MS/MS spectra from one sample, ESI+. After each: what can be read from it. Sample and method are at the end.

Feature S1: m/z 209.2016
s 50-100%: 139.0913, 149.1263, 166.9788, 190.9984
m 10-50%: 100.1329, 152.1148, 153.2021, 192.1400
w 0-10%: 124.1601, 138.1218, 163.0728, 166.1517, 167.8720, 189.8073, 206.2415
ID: Best ion formula, uncertain: C13H25N2+. A better scan would help confirm this. Much of the strong signal is not assigned to this ion. It comes off at 1913 s.

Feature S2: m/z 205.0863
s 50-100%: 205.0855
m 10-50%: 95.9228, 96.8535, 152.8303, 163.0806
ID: Best ion formula, uncertain: C12H13O3+. A better scan would help confirm this. It comes off at 1912 s.

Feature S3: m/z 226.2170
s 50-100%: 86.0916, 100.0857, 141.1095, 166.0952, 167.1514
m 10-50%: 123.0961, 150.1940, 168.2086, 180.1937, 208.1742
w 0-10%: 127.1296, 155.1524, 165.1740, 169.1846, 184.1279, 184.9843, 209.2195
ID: Best ion formula, uncertain: C14H28NO+. A better scan would help confirm this. Much of the strong signal is not assigned to this ion. It comes off at 1914 s.

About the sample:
Species: Homo sapiens
MS platform: LTQ Velos ETD
Study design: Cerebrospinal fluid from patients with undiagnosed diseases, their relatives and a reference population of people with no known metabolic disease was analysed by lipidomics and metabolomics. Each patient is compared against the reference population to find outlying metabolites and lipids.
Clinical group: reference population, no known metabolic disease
Material: cerebrospinal fluid
Method: LC-MS/MS lipidomics, positive mode
Data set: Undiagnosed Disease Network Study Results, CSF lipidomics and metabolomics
